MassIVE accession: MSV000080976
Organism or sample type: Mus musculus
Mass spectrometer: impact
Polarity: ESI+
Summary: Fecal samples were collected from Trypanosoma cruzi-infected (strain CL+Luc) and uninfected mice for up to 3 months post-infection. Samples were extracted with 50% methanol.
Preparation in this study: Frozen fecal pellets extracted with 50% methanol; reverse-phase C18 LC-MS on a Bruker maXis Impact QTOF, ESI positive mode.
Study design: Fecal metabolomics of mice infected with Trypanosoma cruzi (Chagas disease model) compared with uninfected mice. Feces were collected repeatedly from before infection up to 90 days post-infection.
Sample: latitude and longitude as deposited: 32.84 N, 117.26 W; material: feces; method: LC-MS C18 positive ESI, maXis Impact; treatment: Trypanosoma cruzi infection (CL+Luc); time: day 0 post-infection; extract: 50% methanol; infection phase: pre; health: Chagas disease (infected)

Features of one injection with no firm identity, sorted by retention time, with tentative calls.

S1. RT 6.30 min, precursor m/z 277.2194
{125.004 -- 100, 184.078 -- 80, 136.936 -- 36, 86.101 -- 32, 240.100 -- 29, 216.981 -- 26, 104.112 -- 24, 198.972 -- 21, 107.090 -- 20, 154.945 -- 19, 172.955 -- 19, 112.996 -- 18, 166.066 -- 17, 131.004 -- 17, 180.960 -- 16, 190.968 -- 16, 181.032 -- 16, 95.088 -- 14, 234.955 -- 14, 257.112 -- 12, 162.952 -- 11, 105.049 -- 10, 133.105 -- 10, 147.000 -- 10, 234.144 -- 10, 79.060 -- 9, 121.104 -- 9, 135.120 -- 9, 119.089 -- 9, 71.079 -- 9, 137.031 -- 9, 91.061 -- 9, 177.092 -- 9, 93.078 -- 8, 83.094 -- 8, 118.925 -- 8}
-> Ion formula probably C18H29O2+. This scan alone may not settle the call. Much of the strong signal is not assigned to this ion.

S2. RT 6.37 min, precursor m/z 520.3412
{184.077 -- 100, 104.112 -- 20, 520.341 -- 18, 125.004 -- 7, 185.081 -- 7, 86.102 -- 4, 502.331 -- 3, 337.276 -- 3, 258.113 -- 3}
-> Ion C26H51NO7P+, likely [M+H]+ of C26H50NO7P; structure open. Likely class: Glycerophospholipids.
Peak assignments: m/z 520.341 C26H51NO7P+ precursor; m/z 184.077 C12H10NO+

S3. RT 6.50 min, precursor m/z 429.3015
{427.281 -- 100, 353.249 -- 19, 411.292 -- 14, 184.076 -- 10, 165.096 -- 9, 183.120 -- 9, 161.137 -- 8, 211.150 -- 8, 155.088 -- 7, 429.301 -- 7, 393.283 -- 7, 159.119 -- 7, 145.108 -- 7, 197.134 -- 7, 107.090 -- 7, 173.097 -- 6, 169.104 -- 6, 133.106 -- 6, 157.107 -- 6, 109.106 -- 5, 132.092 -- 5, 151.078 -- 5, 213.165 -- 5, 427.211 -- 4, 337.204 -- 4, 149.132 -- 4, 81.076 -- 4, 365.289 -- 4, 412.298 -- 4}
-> Ion formula probably C27H41O4+. This scan alone may not settle the call.

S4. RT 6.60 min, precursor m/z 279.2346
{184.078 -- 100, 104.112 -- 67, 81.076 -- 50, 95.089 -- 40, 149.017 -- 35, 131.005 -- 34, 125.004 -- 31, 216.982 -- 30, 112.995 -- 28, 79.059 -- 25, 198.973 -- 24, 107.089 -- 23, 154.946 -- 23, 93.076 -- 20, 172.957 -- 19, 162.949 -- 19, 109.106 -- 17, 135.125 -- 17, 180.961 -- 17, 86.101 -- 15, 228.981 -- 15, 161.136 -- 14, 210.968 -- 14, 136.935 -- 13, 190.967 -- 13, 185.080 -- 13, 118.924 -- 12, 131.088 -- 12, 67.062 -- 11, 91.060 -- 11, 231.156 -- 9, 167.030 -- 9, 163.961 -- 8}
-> Ion formula probably C18H31O2+. This scan alone may not settle the call. Much of the strong signal is not assigned to this ion.

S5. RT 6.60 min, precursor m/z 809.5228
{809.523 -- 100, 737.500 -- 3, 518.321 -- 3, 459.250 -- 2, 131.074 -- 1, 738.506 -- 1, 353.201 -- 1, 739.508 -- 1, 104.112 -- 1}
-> Ion formula probably C39H78NaO15+. Another ion of the same compound would help confirm this.

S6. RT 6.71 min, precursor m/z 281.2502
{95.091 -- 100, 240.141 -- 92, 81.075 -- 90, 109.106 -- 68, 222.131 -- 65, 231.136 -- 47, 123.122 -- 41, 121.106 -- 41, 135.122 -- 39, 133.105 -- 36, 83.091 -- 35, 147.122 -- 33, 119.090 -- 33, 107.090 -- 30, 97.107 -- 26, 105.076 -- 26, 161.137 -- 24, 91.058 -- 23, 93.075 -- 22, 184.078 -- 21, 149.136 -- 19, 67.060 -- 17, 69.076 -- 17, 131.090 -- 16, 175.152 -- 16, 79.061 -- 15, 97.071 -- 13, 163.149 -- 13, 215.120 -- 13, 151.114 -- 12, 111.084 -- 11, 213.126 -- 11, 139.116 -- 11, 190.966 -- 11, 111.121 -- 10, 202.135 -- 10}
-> Ion formula probably C18H33O2+. Much of the strong signal is not assigned to this ion.

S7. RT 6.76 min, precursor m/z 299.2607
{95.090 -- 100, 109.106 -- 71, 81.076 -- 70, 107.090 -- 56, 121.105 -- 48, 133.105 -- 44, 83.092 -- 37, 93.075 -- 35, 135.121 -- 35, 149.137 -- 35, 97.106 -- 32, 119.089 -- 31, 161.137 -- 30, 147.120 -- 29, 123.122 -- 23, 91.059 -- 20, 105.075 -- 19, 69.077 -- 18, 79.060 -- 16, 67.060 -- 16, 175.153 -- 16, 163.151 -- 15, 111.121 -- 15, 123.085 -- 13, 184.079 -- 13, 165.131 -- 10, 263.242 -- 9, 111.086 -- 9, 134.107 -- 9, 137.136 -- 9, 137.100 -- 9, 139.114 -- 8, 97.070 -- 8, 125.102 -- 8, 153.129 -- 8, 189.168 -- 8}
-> Ion formula probably C18H35O3+. This scan alone may not settle the call. Much of the strong signal is not assigned to this ion.

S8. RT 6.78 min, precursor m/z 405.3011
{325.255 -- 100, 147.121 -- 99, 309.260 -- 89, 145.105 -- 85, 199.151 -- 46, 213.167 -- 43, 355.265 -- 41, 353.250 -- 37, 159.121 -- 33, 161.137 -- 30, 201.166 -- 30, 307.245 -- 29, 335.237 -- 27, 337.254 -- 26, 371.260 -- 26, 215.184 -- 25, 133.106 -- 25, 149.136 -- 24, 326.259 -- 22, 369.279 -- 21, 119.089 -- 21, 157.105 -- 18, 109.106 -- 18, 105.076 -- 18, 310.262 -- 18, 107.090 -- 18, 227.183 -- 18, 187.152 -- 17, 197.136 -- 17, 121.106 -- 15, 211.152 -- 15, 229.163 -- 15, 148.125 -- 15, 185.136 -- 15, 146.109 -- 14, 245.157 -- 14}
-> Tentatively methyl (3alpha)-3-hydroxy-12-oxocholan-24-oate, COC(=O)CCC(C)C1CCC2C3CCC4CC(O)CCC4(C)C3CC(=O)C12C (C25H40O4, [M+H]+). Much of the strong signal is not assigned to this ion.
